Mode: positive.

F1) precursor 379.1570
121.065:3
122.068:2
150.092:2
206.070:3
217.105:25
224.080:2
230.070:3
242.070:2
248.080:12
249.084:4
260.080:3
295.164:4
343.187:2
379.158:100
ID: C14H28NaO10+; most likely C14H28O10 as [M+Na]+. No structure assigned. This scan alone may not settle the call. Confidence 0.82. RT 0.4 min.
Annotated peaks: 121.065 C8H9O+ | 217.105 C8H18NaO5+ (loss of C6H10O5) | 379.158 precursor
Possible structures for C14H28O10 [M+Na]+ (probability): OCCOCCOCCOCCOC1OC(CO)C(O)C(O)C1O 0.39 | other 0.61

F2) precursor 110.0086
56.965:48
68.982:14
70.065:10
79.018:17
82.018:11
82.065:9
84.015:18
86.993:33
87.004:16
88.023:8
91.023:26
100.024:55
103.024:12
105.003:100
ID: Reads as magnesium adduct ion (MgC3H4NO2+). Confidence 0.82. RT 0.4 min.

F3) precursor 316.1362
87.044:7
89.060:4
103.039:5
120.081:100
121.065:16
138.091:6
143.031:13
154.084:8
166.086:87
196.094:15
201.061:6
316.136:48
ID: C12H23NNaO7+; most likely C12H23NO7 as [M+Na]+. No structure assigned. This scan alone may not settle the call. Confidence 0.93. RT 0.4 min.
Annotated peaks: 87.044 C4H7O2+ | 89.060 C4H9O2+ | 103.039 C4H7O3+ | 120.081 C8H10N+ (loss of C4H13NaO7) | 121.065 C8H9O+ (loss of C4H14NNaO6) | 138.091 C8H12NO+ (loss of C4H11NaO6) | 143.031 C4H8NaO4+ (loss of C8H15NO3) | 154.084 C6H13NNaO2+ (loss of C6H10O5) | 166.086 C9H12NO2+ (loss of C3H11NaO5) | 196.094 C8H15NNaO3+ (loss of C4H8O4) | 316.136 precursor
Possible structures for C12H23NO7 [M+Na]+ (probability): CC(C)CC(NC(C=O)C(O)C(O)C(O)CO)C(=O)O 0.12 | CCC(C)C(NC(C=O)C(O)C(O)C(O)CO)C(=O)O (in silico) 0.09 | CC(C)CC(NC1OC(CO)C(O)C(O)C1O)C(=O)O 0.03 | other 0.76

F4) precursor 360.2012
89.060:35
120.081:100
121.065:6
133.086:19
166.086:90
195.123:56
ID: Ranked ion formulas (unconfirmed): C17H30NO7+ 0.76. Under C17H30NO7+: assigned ions: 195.123 C8H19O5+, 166.086 C9H12NO2+, 121.065 C8H9O+, 89.060 C4H9O2+. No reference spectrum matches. RT 0.4 min.

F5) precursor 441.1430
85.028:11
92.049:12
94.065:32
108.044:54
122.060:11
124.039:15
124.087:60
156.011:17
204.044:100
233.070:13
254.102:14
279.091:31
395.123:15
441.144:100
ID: Likely Cc1cc(C)nc(NS(=O)(=O)c2ccc(NC3OC(CO)C(O)C(O)C3O)cc2)n1 (C18H24N4O7S, [M+H]+). Class: Benzene and substituted derivatives. Confidence 0.70. RT 0.4 min.
Annotated peaks: 85.028 C4H5O2+ | 92.049 C6H6N+ | 94.065 C6H8N+ | 108.044 C6H6NO+ | 122.060 C7H8NO+ | 124.039 C6H6NO2+ | 124.087 C6H10N3+ (piece *Nc1nc(C)cc(C)n1) | 156.011 C6H6NO2S+ | 254.102 C12H16NO5+ (piece *c1ccc(NC2OC(CO)C(O)C(O)C2O)cc1) | 279.091 C12H15N4O2S+ (piece *Nc1ccc(S(=O)(=O)Nc2nc(C)cc(C)n2)cc1) | 441.144 precursor
Possible structures for C18H24N4O7S [M+H]+ (probability): Cc1cc(C)nc(NS(=O)(=O)c2ccc(NC3OC(CO)C(O)C(O)C3O)cc2)n1 0.70 | other 0.30

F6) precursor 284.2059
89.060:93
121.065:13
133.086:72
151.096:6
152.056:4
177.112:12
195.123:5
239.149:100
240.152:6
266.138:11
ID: [M+NH4]+ of C12H26O6; best candidate, uncertain: 3,6,9,12,15-Pentaoxaheptadecan-1-ol, CCOCCOCCOCCOCCOCCO. Class: Organooxygen compounds. Confidence 0.54. RT 0.4 min.
Annotated peaks: 89.060 C4H9O2+ (loss of C8H21NO4) | 121.065 C8H9O+ (loss of C4H21NO5) | 151.096 C6H15O4+ (loss of C6H15NO2) | 195.123 C8H19O5+ (loss of C4H11NO) | 239.149 C10H23O6+ (loss of C2H7N)
Possible structures for C12H26O6 [M+NH4]+ (probability): 3,6,9,12,15-Pentaoxaheptadecan-1-ol, CCOCCOCCOCCOCCOCCO 0.54 | other 0.46

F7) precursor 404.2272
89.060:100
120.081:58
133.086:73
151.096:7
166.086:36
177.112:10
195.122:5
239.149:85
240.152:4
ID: Ranked ion formulas (unconfirmed): C19H34NO8+ 0.77. Top candidate: [M+NH4]+ of C19H30O8. Under C19H34NO8+: peaks explained: 239.149 C10H23O6+, 195.122 C8H19O5+, 177.112 C8H17O4+, 166.086 C9H12NO2+, 151.096 C6H15O4+, 89.060 C4H9O2+. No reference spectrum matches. RT 0.5 min.

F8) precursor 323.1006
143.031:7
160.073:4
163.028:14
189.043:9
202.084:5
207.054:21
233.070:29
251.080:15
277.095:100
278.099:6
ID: Likely metal adduct ion. Confidence 0.51. RT 0.5 min.

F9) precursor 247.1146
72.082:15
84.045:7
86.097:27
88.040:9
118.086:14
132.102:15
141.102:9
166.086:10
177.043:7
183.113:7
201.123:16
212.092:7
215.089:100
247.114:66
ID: Mass differences fit CH4O to 215.089. Low-mass fragments fit 141.102 C7H13N2O+, 118.086 C5H12NO2+. No confident formula. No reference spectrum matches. RT 0.5 min.

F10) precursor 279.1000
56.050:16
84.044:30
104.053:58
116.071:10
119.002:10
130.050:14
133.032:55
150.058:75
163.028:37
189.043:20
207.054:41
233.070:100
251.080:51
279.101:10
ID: Composition C10H19N2O5S+; not identified further. RT 0.5 min.

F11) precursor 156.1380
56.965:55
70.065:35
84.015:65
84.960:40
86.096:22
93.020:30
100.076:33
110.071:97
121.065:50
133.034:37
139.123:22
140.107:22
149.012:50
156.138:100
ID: Ion formula probably C9H18NO+. RT 0.5 min.

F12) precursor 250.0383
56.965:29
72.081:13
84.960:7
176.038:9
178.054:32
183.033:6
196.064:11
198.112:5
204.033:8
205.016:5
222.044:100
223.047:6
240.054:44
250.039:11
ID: Reads as calcium adduct ion (CaC10H12NO4+). Confidence 0.94. RT 0.5 min.

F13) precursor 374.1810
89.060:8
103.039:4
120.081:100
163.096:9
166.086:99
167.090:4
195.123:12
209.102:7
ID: Ion formula probably C17H28NO8+. Another ion of the same compound would help confirm this. Confidence 0.58. RT 0.5 min.
Annotated peaks: 89.060 C4H9O2+ | 103.039 C4H7O3+ | 120.081 C8H10N+ | 163.096 C7H15O4+ | 166.086 C9H12NO2+ | 195.123 C8H19O5+ (loss of C9H9NO3) | 209.102 C8H17O6+ (loss of C9H11NO2)

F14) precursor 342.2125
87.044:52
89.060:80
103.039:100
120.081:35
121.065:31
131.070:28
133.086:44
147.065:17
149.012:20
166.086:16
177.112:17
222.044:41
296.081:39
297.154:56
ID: Ion formula probably C14H32NO8+. This scan alone may not settle the call. Confidence 0.70. RT 0.5 min.
Annotated peaks: 87.044 C4H7O2+ | 89.060 C4H9O2+ | 103.039 C4H7O3+ | 121.065 C8H9O+ | 131.070 C6H11O3+ | 147.065 C6H11O4+ (loss of C8H21NO4) | 166.086 C9H12NO2+ (loss of C5H20O6) | 177.112 C8H17O4+ (loss of C6H15NO4) | 297.154 C12H25O8+ (loss of C2H7N)

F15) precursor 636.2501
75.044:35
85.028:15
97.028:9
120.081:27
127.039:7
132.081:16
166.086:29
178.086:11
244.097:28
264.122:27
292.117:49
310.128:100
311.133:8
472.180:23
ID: C27H42NO16+; most likely C27H41NO16 as [M+H]+. No structure assigned. Class: Organooxygen compounds. Confidence 0.87. RT 0.5 min.
Annotated peaks: 75.044 C3H7O2+ | 85.028 C4H5O2+ | 97.028 C5H5O2+ | 120.081 C8H10N+ | 127.039 C6H7O3+ | 132.081 C9H10N+ | 166.086 C9H12NO2+ | 178.086 C10H12NO2+ | 244.097 C14H14NO3+ | 264.122 C14H18NO4+ | 292.117 C15H18NO5+ | 310.128 C15H20NO6+ | 472.180 C21H30NO11+ (loss of C6H12O5)

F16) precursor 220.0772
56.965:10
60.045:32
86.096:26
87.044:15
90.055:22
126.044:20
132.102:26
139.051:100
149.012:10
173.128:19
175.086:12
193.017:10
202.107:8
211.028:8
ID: Low-mass fragments fit 90.055 C3H8NO2+, 60.045 C2H6NO+. No confident formula. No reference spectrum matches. RT 0.5 min.

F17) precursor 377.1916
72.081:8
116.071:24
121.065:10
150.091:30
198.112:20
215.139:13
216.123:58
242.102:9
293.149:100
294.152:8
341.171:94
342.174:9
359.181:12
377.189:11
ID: C16H29N2O8+; most likely C16H28N2O8 as [M+H]+. No structure assigned. Class: Carboxylic acids and derivatives. Confidence 0.90. RT 0.5 min.
Annotated peaks: 72.081 C4H10N+ | 116.071 C5H10NO2+ | 121.065 C8H9O+ | 150.091 C9H12NO+ | 198.112 C10H16NO3+ (loss of C6H13NO5) | 215.139 C10H19N2O3+ (loss of C6H10O5) | 216.123 C10H18NO4+ (loss of C6H11NO4) | 242.102 C11H16NO5+ (loss of C5H13NO3) | 293.149 C15H21N2O4+ (loss of CH8O4) | 341.171 C16H25N2O6+ (loss of 2 H2O) | 359.181 C16H27N2O7+ (loss of H2O) | 377.189 precursor
Possible structures for C16H28N2O8 [M+H]+ (probability): CC(C)C(NCC(=O)C(O)C(O)C(O)CO)C(=O)N1CCCC1C(=O)O (in silico) 0.09 | CC(C)C(NCC1(O)OC(CO)C(O)C1O)C(=O)N1CCCC1C(=O)O (in silico) 0.05 | other 0.86

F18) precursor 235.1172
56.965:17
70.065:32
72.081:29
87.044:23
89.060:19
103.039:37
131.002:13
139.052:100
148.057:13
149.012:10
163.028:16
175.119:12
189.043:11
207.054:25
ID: Mass differences fit C6H10O4 to 89.060. Low-mass fragments fit 103.039 C4H7O3+, 89.060 C4H9O2+, 87.044 C4H7O2+, 72.081 C4H10N+, 70.065 C4H8N+. Often a marker: 89.060 (polyethylene glycol unit), 70.065 (proline immonium); isomers are possible. No confident formula. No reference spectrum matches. RT 0.5 min.

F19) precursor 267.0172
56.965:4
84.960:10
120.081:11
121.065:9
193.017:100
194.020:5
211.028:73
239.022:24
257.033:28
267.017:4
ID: Likely metal adduct ion. Confidence 0.89. RT 0.5 min.

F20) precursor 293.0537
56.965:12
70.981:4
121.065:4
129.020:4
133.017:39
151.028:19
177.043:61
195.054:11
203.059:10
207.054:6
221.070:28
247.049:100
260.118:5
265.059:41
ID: Reads as calcium adduct ion (CaC9H17O8+). Confidence 0.74. RT 0.5 min.

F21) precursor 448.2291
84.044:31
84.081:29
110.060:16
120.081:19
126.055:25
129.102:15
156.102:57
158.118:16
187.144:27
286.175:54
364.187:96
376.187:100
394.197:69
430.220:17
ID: C19H34N3O9+; most likely C19H33N3O9 as [M+H]+. No structure assigned. This scan alone may not settle the call. Confidence 0.81. RT 0.6 min.
Annotated peaks: 84.044 C4H6NO+ | 84.081 C5H10N+ | 110.060 C6H8NO+ | 120.081 C8H10N+ | 126.055 C6H8NO2+ | 129.102 C6H13N2O+ | 156.102 C8H14NO2+ | 158.118 C8H16NO2+ | 187.144 C9H19N2O2+ | 286.175 C13H24N3O4+ (loss of C6H10O5) | 364.187 C18H26N3O5+ (loss of CH8O4) | 376.187 C19H26N3O5+ (loss of H8O4) | 394.197 C19H28N3O6+ (loss of 3 H2O) | 430.220 C19H32N3O8+ (loss of H2O)
Possible structures for C19H33N3O9 [M+H]+ (probability): CC(NC(=O)C(NCC(=O)C(O)C(O)C(O)CO)C(C)C)C(=O)N1CCCC1C(=O)O (in silico) 0.15 | other 0.85

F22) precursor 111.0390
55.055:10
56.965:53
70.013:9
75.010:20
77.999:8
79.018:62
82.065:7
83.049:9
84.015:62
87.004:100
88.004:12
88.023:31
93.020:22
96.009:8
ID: No confident formula. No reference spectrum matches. RT 0.6 min.

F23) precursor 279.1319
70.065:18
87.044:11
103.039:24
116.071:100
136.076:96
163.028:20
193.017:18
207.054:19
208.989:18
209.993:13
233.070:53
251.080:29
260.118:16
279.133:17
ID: [M+H]+ of C14H18N2O4; probably tyrosyl-proline, NC(Cc1ccc(O)cc1)C(=O)N1CCCC1C(=O)O or a near isomer. Class: Carboxylic acids and derivatives. Confidence 0.81. RT 0.6 min.
Annotated peaks: 70.065 C4H8N+ | 87.044 C4H7O2+ (loss of C10H12N2O2) | 103.039 C4H7O3+ (loss of C10H12N2O) | 116.071 C5H10NO2+ (loss of C9H9NO2) | 136.076 C8H10NO+ (loss of C6H9NO3) | 279.133 precursor
Possible structures for C14H18N2O4 [M+H]+ (probability): tyrosyl-proline, NC(Cc1ccc(O)cc1)C(=O)N1CCCC1C(=O)O 0.42 | other 0.58

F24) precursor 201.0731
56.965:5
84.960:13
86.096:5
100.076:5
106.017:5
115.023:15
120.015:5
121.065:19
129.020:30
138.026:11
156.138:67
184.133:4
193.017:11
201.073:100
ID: Ion formula probably C7H14NaO5+. Another ion of the same compound would help confirm this. Some main peaks are unassigned, so the spectrum may be mixed. RT 0.6 min.

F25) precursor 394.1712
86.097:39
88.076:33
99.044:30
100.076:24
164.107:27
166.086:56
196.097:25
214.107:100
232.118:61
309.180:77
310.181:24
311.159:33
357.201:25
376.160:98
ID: Ion formula probably C16H28NO10+. Confidence 0.81. RT 0.6 min.
Annotated peaks: 86.097 C5H12N+ | 88.076 C4H10NO+ | 99.044 C5H7O2+ | 100.076 C5H10NO+ | 164.107 C10H14NO+ | 166.086 C9H12NO2+ | 196.097 C10H14NO3+ (loss of C6H14O7) | 214.107 C10H16NO4+ (loss of C6H12O6) | 232.118 C10H18NO5+ (loss of C6H10O5) | 376.160 C16H26NO9+ (loss of H2O)

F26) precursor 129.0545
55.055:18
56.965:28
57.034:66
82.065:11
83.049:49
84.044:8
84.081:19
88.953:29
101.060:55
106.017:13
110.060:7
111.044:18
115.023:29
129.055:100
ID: Mass differences fit H2O to 111.044, CO to 101.060, CH2O2 to 83.049, C2H2O3 to 55.055. Low-mass fragments fit 111.044 C6H7O2+, 101.060 C5H9O2+, 84.044 C4H6NO+, 83.049 C5H7O+, 57.034 C3H5O+, 55.055 C4H7+. No confident formula. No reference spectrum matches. RT 0.6 min.

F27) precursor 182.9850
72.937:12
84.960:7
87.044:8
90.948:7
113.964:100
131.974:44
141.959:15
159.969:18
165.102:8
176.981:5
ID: Likely inorganic or metal-containing ion. Confidence 0.80. RT 0.6 min.

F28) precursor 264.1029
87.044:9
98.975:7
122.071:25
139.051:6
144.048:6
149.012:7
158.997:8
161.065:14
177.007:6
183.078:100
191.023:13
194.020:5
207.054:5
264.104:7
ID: Low-mass fragments fit 122.071 C6H8N3+, 87.044 C4H7O2+. No confident formula. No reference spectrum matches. RT 0.6 min.

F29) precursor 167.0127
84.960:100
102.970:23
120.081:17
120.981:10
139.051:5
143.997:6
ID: Reads as calcium adduct ion (CaC5H7N2O2+). Confidence 0.86. RT 0.6 min.

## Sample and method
Organism or sample type: Homo sapiens
Acquired on: Q Exactive
Study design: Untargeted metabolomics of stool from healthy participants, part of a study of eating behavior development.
Material: stool
Method: C18 RP-UHPLC, Q Exactive, positive mode
Extract: ethanol-water (9:1)
Clinical group: healthy
Title: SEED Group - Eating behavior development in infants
